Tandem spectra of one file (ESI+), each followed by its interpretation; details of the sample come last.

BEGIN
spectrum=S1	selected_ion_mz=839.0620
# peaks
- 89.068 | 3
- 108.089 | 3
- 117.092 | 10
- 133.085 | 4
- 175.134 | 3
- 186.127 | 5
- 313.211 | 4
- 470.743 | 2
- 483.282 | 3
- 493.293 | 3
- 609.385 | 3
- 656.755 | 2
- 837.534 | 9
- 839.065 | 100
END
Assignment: Fragments with one fitting formula: 117.092 C6H13O2+. Retention 533 s.

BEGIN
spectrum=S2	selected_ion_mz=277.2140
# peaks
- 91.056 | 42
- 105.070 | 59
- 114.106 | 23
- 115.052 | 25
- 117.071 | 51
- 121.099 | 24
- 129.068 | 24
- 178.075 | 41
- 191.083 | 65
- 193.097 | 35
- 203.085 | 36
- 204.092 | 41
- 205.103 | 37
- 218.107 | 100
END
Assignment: No confident match or formula. Retention 263 s.

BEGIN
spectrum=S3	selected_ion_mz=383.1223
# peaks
- 110.071 | 12
- 146.060 | 100 <C9H8NO+>
- 147.062 | 18
- 147.112 | 6
- 157.131 | 6
- 159.004 | 6 <C4H3N2O5+>
- 173.123 | 6
- 174.051 | 5
- 178.133 | 5
- 192.065 | 55 <C10H10NO3+>
- 193.068 | 5
- 220.099 | 6
- 252.159 | 8
- 266.027 | 5
END
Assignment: Tentative composition C20H19N2O6+. This ion alone may not settle the call. Confidence 0.52. Retention 150 s.

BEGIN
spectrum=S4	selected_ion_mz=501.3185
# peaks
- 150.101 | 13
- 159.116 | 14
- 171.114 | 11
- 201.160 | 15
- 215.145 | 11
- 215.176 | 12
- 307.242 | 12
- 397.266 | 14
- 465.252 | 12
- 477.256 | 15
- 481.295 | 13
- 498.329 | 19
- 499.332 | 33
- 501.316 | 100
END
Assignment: Fragments with one fitting formula: 159.116 C12H15+. Retention 330 s.

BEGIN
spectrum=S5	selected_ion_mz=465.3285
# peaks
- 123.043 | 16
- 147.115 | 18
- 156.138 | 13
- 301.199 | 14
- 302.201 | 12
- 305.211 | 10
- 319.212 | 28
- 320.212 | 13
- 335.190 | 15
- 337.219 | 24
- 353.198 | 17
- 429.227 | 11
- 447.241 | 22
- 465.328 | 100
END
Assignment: Not annotated. Retention 306 s.

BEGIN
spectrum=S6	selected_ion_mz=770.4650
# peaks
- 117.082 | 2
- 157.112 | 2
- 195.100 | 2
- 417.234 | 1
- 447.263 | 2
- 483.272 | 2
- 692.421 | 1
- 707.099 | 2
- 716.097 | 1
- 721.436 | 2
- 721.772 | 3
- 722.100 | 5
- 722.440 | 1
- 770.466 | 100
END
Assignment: Losses from the precursor: C6H6 to 692.421. Retention 620 s.

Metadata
Species: Mus musculus
Mass spectrometer: maXis
Method: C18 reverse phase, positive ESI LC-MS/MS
Material: feces
Treatment: 3SL in drinking water
Treatment stage: Post-treatment
Time: day after treatment: d16
MassIVE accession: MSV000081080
